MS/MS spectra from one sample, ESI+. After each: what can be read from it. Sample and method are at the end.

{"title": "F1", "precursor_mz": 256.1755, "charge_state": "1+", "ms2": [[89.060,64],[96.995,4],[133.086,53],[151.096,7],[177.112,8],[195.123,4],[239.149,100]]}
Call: Tentatively pentaethylene glycol, OCCOCCOCCOCCOCCO (C10H22O6, [M+NH4]+). Class: Organooxygen compounds. Confidence 0.51. It comes off at 20.6 min.
Ranked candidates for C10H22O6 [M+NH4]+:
  0.51 pentaethylene glycol, OCCOCCOCCOCCOCCO
  0.49 something else
Peaks:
  239.149: C10H23O6+ (NH3 lost)
  177.112: C8H17O4+ (C2H9NO2 lost)
  151.096: C6H15O4+
  133.086: C6H13O3+
  89.060: C4H9O2+

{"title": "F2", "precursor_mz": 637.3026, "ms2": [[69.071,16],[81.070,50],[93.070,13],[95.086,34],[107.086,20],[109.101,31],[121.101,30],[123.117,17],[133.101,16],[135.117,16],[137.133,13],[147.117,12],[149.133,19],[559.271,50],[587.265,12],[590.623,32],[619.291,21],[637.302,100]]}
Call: Ion formula probably C37H41N4O6+. Class: Tetrapyrroles and derivatives. A better scan would help confirm this. Confidence 0.76. It comes off at 20.7 min.
Peaks:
  637.302: C37H41N4O6+ precursor
  619.291: C37H39N4O5+ (H2O lost)
  587.265: C36H35N4O4+ (CH6O2 lost)
  559.271: C35H35N4O3+ (C2H6O3 lost)
  149.133: C11H17+
  147.117: C11H15+
  137.133: C10H17+
  135.117: C10H15+
  133.101: C10H13+
  123.117: C9H15+
  121.101: C9H13+
  109.101: C8H13+
  107.086: C8H11+
  95.086: C7H11+
  93.070: C7H9+
  81.070: C6H9+
  69.071: C5H9+

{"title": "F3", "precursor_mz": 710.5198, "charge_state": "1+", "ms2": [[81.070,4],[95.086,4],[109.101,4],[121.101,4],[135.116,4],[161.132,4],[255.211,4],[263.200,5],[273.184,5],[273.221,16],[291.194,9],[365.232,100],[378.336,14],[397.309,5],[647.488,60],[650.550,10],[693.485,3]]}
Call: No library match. Formula candidates: C40H72NO9+ 0.78. The first would be C40H71NO9 as [M+H]+. Under C40H72NO9+: main product ions: 647.488 C39H67O7+, 378.336 C24H44NO2+, 365.232 C21H33O5+, 273.221 C19H29O+, 273.184 C18H25O2+, 263.200 C17H27O2+, 135.116 C10H15+, 121.101 C9H13+, 95.086 C7H11+. It comes off at 20.7 min.

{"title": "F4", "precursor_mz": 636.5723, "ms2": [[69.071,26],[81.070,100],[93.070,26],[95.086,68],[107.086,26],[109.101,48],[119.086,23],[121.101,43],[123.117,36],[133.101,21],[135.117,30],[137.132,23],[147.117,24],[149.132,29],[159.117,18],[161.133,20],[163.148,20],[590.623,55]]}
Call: Likely formula C43H70O2 ([M+NH4]+, ion C43H74NO2+). Confidence 0.75. It comes off at 20.7 min.
Peaks:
  163.148: C12H19+
  161.133: C12H17+
  159.117: C12H15+
  149.132: C11H17+
  147.117: C11H15+
  137.132: C10H17+
  135.117: C10H15+
  133.101: C10H13+
  123.117: C9H15+
  121.101: C9H13+
  119.086: C9H11+
  109.101: C8H13+
  107.086: C8H11+
  95.086: C7H11+
  93.070: C7H9+
  81.070: C6H9+
  69.071: C5H9+

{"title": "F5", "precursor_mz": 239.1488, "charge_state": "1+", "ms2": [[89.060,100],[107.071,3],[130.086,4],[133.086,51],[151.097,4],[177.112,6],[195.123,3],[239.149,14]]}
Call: [M+H]+ of C10H22O6, probably pentaethylene glycol, OCCOCCOCCOCCOCCO. Class: Organooxygen compounds. Confidence 0.90. It comes off at 20.7 min.
Ranked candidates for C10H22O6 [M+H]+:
  0.90 pentaethylene glycol, OCCOCCOCCOCCOCCO
  0.10 something else
Peaks:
  239.149: C10H23O6+ precursor
  177.112: C8H17O4+ from *CCOCCOCCOCCO
  151.097: C6H15O4+ from *OCCOCCOCCO
  133.086: C6H13O3+ from *CCOCCOCCO
  89.060: C4H9O2+ from *CCOCCO

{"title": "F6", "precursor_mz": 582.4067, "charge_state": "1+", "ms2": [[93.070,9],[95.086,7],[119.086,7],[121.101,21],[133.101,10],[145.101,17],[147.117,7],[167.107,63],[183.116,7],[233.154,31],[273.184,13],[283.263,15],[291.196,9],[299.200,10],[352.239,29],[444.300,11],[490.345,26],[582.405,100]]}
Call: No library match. Formula candidates: C36H57NO3P+ 0.17. Small ions: 147.117 C11H15+, 145.101 C11H13+, 133.101 C10H13+, 121.101 C9H13+, 119.086 C9H11+, 95.086 C7H11+, 93.070 C7H9+. It comes off at 20.8 min.

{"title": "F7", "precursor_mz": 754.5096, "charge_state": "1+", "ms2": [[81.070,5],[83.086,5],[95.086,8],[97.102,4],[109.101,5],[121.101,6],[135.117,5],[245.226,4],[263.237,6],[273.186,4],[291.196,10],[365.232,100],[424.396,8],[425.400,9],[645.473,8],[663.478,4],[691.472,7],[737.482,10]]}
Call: Likely formula C41H68O11 ([M+NH4]+, ion C41H72NO11+). Confidence 0.74. It comes off at 20.8 min.
Peaks:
  737.482: C41H69O11+ (NH3 lost)
  645.473: C39H65O7+
  425.400: C27H53O3+
  365.232: C21H33O5+
  291.196: C18H27O3+
  273.186: C18H25O2+
  263.237: C18H31O+
  245.226: C18H29+
  135.117: C10H15+
  121.101: C9H13+
  109.101: C8H13+
  97.102: C7H13+
  95.086: C7H11+
  83.086: C6H11+
  81.070: C6H9+

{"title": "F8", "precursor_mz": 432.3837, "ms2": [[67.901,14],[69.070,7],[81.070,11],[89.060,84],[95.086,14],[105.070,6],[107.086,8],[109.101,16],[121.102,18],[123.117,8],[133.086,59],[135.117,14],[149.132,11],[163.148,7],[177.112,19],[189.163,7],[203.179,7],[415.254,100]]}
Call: Ion formula C28H50NO2+; adduct and structure open. This ion alone may not settle the call. It comes off at 20.8 min.

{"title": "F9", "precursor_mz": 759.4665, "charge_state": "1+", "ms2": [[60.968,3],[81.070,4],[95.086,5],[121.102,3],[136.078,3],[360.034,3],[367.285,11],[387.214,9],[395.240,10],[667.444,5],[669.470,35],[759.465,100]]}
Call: Ion formula probably C41H68NaO11+. This ion alone may not settle the call. Confidence 0.71. It comes off at 20.8 min.
Peaks:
  759.465: C41H68NaO11+ precursor
  669.470: C39H66NaO7+ (C2H2O4 lost)
  395.240: C20H36NaO6+
  387.214: C21H32NaO5+
  367.285: C22H39O4+
  121.102: C9H13+
  95.086: C7H11+
  81.070: C6H9+

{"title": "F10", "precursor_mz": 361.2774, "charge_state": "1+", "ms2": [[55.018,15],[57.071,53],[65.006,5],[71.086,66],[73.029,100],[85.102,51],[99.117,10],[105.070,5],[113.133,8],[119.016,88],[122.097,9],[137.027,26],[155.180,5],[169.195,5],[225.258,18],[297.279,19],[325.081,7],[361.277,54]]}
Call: Likely formula C20H40O3S ([M+H]+, ion C20H41O3S+). Class: Fatty Acyls. Confidence 0.88. It comes off at 20.8 min.
Peaks:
  361.277: C20H41O3S+ precursor
  297.279: C19H37O2+ (CH4OS lost)
  225.258: C16H33+
  169.195: C12H25+
  155.180: C11H23+
  137.027: C4H9O3S+
  119.016: C4H7O2S+
  113.133: C8H17+
  105.070: C8H9+
  99.117: C7H15+
  85.102: C6H13+
  73.029: C3H5O2+
  71.086: C5H11+
  65.006: CH5OS+
  57.071: C4H9+
  55.018: C3H3O+

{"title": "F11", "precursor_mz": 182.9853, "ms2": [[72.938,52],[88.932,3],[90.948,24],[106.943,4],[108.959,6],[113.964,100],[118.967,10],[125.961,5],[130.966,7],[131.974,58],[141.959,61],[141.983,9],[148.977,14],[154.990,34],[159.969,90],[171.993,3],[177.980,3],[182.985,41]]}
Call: Likely inorganic or metal-containing ion. Confidence 0.80. It comes off at 21.0 min.

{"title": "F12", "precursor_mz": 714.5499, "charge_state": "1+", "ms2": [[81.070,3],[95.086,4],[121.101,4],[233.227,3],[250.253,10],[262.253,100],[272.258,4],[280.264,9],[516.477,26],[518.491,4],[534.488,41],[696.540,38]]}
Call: Likely formula C40H75NO9 ([M+H]+, ion C40H76NO9+). Confidence 0.97. It comes off at 21.1 min.
Peaks:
  696.540: C40H74NO8+ (H2O lost)
  534.488: C34H64NO3+
  516.477: C34H62NO2+
  280.264: C18H34NO+
  272.258: C16H34NO2+
  262.253: C18H32N+
  250.253: C17H32N+

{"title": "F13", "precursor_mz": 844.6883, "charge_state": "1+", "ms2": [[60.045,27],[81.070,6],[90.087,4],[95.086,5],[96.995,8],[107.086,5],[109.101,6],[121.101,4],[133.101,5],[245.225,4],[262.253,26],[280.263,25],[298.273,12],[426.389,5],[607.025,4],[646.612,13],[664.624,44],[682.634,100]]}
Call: A weak lead: HexCer 42:1;O4, C48H93NO10, [M+H]+. Confidence 0.52. It comes off at 21.1 min.
Peaks:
  682.634: C42H84NO5+
  664.624: C42H82NO4+
  646.612: C42H80NO3+
  298.273: C18H36NO2+
  280.263: C18H34NO+
  262.253: C18H32N+
  133.101: C10H13+
  109.101: C8H13+
  107.086: C8H11+
  95.086: C7H11+
  81.070: C6H9+
  60.045: C2H6NO+

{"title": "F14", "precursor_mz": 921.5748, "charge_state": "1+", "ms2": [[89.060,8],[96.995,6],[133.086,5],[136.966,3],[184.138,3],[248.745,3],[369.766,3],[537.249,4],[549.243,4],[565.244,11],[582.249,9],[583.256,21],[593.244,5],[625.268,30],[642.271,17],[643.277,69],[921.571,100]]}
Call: Ion formula probably C55H77N4O8+. Confidence 0.57. It comes off at 21.2 min.
Peaks:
  921.571: C55H77N4O8+ precursor
  643.277: C35H39N4O8+
  625.268: C37H39NO8+•
  583.256: C33H35N4O6+
  582.249: C35H36NO7+
  565.244: C33H33N4O5+

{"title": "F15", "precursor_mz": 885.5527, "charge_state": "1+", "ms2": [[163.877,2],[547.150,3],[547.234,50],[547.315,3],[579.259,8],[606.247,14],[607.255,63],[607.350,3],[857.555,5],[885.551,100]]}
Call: Tentatively Pheophytin-b, C=Cc1c(C)c2cc3nc(c4c5[nH]c(cc6nc(cc1[nH]2)C(C=O)=C6CC)c(C)c5C(=O)C4C(=O)OC)C(CCC(=O)OCC=C(C)CCCC(C)CCCC(C)CCCC(C)C)C3C or a related isomer (C55H72N4O6, [M+H]+). Confidence 0.65. It comes off at 21.2 min.
Ranked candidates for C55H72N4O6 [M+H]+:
  0.65 Pheophytin-b, C=Cc1c(C)c2cc3nc(c4c5[nH]c(cc6nc(cc1[nH]2)C(C=O)=C6CC)c(C)c5C(=O)C4C(=O)OC)C(CCC(=O)OCC=C(C)CCCC(C)CCCC(C)CCCC(C)C)C3C
  0.35 something else
Peaks:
  885.551: C55H73N4O6+ precursor
  607.350: C34H47N4O6+
  607.255: C35H35N4O6+
  606.247: C35H34N4O6+•
  579.259: C34H35N4O5+
  547.234: C33H31N4O4+

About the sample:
Organism or sample type: Solanum pseudoquina
Acquired on: Q Exactive Plus
Preparation in this study: Herbarium plant material extracted; LC-MS/MS on Q Exactive Plus in positive mode.
Run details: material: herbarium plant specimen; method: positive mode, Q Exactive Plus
Title: RFA Herbarium Solanum samples 2018
Tags: Solanum, Herbarium
